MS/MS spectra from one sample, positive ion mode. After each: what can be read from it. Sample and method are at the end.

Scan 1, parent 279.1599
above 50% of base peak: 149.0239 [C8H5O3+]
below 4%: 279.1586 [C16H23O4+ (precursor)]
-> C16H23O4+; most likely C16H22O4 as [M+H]+. No structure assigned. Likely class: Benzene and substituted derivatives. It comes off at 33.9 min.
Structure candidates for C16H22O4 [M+H]+, most likely first: Dibutyl phthalate, CCCCOC(=O)c1ccccc1C(=O)OCCCC: 0.30 | Diisobutyl phthalate, CC(C)COC(=O)c1ccccc1C(=O)OCC(C)C: 0.07 | Octyl hydrogen phthalate, CCCCCCCCOC(=O)c1ccccc1C(=O)O: 0.07 | not listed: 0.56

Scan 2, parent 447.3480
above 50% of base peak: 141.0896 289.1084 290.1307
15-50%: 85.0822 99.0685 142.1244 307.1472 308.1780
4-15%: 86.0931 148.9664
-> Best ion formula, uncertain: C28H47O4+. A better scan would help confirm this. Much of the strong signal is not assigned to this ion. It comes off at 32.2 min.

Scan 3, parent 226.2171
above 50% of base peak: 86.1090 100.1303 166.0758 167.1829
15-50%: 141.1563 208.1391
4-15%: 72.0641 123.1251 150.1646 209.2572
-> Best ion formula, uncertain: C14H28NO+. A better scan would help confirm this. Much of the strong signal is not assigned to this ion. It comes off at 32.6 min.

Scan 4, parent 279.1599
above 50% of base peak: 149.0239 [C8H5O3+]
-> C16H23O4+; most likely C16H22O4 as [M+H]+. No structure assigned. Likely class: Benzene and substituted derivatives. It comes off at 32.6 min.
Structure candidates for C16H22O4 [M+H]+, most likely first: Dibutyl phthalate, CCCCOC(=O)c1ccccc1C(=O)OCCCC: 0.30 | Diisobutyl phthalate, CC(C)COC(=O)c1ccccc1C(=O)OCC(C)C: 0.08 | Octyl hydrogen phthalate, CCCCCCCCOC(=O)c1ccccc1C(=O)O: 0.07 | not listed: 0.55

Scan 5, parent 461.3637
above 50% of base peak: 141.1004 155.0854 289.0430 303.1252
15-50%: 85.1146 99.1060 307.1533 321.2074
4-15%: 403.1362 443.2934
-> Best ion formula, uncertain: C29H49O4+. A better scan would help confirm this. Much of the strong signal is not assigned to this ion. It comes off at 32.4 min.

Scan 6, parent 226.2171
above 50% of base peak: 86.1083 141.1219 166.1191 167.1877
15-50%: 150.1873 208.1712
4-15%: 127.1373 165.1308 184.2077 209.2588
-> Best ion formula, uncertain: C14H28NO+. A better scan would help confirm this. It comes off at 32.3 min.

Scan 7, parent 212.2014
above 50% of base peak: 86.0958 [C5H12N+] 100.1124 [C6H14N+]
15-50%: 152.1854 153.1497
4-15%: 108.0422 123.1424 170.1342 194.1899 195.1141
below 4%: 169.1464
-> Best ion formula, uncertain: C13H26NO+. It comes off at 30.8 min.

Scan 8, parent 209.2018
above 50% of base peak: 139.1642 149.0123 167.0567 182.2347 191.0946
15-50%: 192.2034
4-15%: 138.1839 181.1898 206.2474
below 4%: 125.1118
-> Reads as siloxane background ion. A better scan would help confirm this. It comes off at 31.3 min.

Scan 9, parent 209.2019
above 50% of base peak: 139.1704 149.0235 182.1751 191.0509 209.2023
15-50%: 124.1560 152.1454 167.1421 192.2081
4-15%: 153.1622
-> Reads as siloxane background ion. A better scan would help confirm this. It comes off at 34.0 min.

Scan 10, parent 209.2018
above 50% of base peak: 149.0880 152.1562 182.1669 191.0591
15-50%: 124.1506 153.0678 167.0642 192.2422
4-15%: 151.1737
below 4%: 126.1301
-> Best ion formula, uncertain: C13H25N2+. A better scan would help confirm this. It comes off at 31.7 min.

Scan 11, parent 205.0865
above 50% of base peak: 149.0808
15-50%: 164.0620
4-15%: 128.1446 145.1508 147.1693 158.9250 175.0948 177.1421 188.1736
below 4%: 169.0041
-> Best ion formula, uncertain: C12H13O3+. A better scan would help confirm this. Much of the strong signal is not assigned to this ion. It comes off at 33.0 min.

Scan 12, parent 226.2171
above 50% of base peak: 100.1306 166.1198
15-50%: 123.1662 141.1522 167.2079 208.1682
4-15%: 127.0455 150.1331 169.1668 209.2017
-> Best ion formula, uncertain: C14H28NO+. A better scan would help confirm this. Much of the strong signal is not assigned to this ion. It comes off at 31.7 min.

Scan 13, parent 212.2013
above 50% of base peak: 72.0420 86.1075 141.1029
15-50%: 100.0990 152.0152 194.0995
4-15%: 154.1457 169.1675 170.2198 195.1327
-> Best ion formula, uncertain: C13H26NO+. Much of the strong signal is not assigned to this ion. It comes off at 31.4 min.

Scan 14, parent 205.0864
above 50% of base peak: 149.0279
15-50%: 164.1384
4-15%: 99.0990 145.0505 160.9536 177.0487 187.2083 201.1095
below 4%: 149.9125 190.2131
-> Ion formula C12H13O3+; adduct and structure open. A better scan would help confirm this. Much of the strong signal is not assigned to this ion. It comes off at 31.0 min.

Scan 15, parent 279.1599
above 50% of base peak: 149.0239 [C8H5O3+]
-> C16H23O4+; most likely C16H22O4 as [M+H]+. No structure assigned. Likely class: Benzene and substituted derivatives. It comes off at 33.0 min.
Structure candidates for C16H22O4 [M+H]+, most likely first: Dibutyl phthalate, CCCCOC(=O)c1ccccc1C(=O)OCCCC: 0.30 | Diisobutyl phthalate, CC(C)COC(=O)c1ccccc1C(=O)OCC(C)C: 0.06 | Octyl hydrogen phthalate, CCCCCCCCOC(=O)c1ccccc1C(=O)O: 0.06 | not listed: 0.58

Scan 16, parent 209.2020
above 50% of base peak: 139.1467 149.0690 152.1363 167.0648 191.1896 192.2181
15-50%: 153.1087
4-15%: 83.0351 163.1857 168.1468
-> Best ion formula, uncertain: C13H25N2+. A better scan would help confirm this. It comes off at 33.4 min.

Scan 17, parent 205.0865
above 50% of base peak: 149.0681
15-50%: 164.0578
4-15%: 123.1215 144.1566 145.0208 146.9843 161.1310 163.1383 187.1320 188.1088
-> Ion formula C12H13O3+; adduct and structure open. A better scan would help confirm this. Much of the strong signal is not assigned to this ion. It comes off at 32.5 min.

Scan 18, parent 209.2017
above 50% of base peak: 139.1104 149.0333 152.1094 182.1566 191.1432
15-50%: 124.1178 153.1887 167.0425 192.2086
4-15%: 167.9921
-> Best ion formula, uncertain: C13H25N2+. A better scan would help confirm this. It comes off at 32.3 min.

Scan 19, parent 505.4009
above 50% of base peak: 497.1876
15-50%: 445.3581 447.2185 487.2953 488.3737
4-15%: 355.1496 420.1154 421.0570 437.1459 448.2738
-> Best ion formula, uncertain: C30H53N2O4+. It comes off at 30.4 min.

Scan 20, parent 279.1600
above 50% of base peak: 149.0239 [C8H5O3+]
below 4%: 279.1563
-> C16H23O4+; most likely C16H22O4 as [M+H]+. No structure assigned. Likely class: Benzene and substituted derivatives. It comes off at 33.5 min.
Structure candidates for C16H22O4 [M+H]+, most likely first: Dibutyl phthalate, CCCCOC(=O)c1ccccc1C(=O)OCCCC: 0.30 | Diisobutyl phthalate, CC(C)COC(=O)c1ccccc1C(=O)OCC(C)C: 0.06 | Octyl hydrogen phthalate, CCCCCCCCOC(=O)c1ccccc1C(=O)O: 0.06 | not listed: 0.58

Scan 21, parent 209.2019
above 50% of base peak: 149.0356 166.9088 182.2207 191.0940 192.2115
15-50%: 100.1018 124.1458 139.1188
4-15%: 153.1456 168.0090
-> Reads as siloxane background ion. A better scan would help confirm this. It comes off at 30.7 min.

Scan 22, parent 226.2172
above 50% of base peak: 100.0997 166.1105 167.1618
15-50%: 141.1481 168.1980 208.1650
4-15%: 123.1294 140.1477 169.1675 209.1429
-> Best ion formula, uncertain: C14H28NO+. A better scan would help confirm this. Much of the strong signal is not assigned to this ion. It comes off at 31.3 min.

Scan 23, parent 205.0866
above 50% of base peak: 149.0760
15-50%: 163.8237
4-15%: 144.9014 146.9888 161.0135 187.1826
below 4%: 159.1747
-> Ion formula C12H13O3+; adduct and structure open. A better scan would help confirm this. Much of the strong signal is not assigned to this ion. It comes off at 31.5 min.

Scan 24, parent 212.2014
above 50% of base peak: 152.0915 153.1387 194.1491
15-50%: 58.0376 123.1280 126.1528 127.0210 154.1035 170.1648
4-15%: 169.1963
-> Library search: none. No formula scored well. Mass differences fit HNCO to 169.1963. Low-mass fragments fit 169.1963 C12H25+, 153.1387 C9H17N2+. It comes off at 33.9 min.

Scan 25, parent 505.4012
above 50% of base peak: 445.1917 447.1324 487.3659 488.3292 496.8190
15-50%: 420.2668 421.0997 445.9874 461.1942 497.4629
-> Best ion formula, uncertain: C30H53N2O4+. A better scan would help confirm this. It comes off at 31.8 min.

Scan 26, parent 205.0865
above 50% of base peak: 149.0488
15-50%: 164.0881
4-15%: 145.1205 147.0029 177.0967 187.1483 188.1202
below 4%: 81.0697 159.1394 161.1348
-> Best ion formula, uncertain: C12H13O3+. A better scan would help confirm this. Much of the strong signal is not assigned to this ion. It comes off at 33.8 min.

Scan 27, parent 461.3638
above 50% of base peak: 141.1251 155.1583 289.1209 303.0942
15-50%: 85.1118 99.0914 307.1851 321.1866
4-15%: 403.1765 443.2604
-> Best ion formula, uncertain: C29H49O4+. This ion alone may not settle the call. Much of the strong signal is not assigned to this ion. It comes off at 30.8 min.

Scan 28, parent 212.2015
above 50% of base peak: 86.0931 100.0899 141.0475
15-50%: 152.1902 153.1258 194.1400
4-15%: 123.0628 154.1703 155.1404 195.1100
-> Ion formula C13H26NO+; adduct and structure open. A better scan would help confirm this. Much of the strong signal is not assigned to this ion. It comes off at 31.9 min.

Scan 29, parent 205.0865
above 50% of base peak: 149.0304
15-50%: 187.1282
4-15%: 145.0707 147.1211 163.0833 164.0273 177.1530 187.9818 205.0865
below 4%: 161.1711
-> Best ion formula, uncertain: C12H13O3+. A better scan would help confirm this. Much of the strong signal is not assigned to this ion. It comes off at 31.9 min.

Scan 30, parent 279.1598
above 50% of base peak: 149.0239 [C8H5O3+]
4-15%: 279.1566
-> C16H23O4+; most likely C16H22O4 as [M+H]+. No structure assigned. Likely class: Benzene and substituted derivatives. It comes off at 31.8 min.
Structure candidates for C16H22O4 [M+H]+, most likely first: Dibutyl phthalate, CCCCOC(=O)c1ccccc1C(=O)OCCCC: 0.30 | Octyl hydrogen phthalate, CCCCCCCCOC(=O)c1ccccc1C(=O)O: 0.07 | Diisobutyl phthalate, CC(C)COC(=O)c1ccccc1C(=O)OCC(C)C: 0.07 | not listed: 0.56

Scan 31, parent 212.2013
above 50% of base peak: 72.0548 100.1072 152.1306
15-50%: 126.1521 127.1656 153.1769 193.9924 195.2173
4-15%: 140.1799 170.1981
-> Best ion formula, uncertain: C13H26NO+. Much of the strong signal is not assigned to this ion. It comes off at 33.3 min.

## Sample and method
Source: Homo sapiens
Mass spectrometer: LTQ Velos ETD
Study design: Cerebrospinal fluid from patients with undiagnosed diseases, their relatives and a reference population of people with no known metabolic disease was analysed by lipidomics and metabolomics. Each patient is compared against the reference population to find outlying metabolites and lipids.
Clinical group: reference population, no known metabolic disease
Method: LC-MS/MS lipidomics, positive mode
Material: cerebrospinal fluid
Data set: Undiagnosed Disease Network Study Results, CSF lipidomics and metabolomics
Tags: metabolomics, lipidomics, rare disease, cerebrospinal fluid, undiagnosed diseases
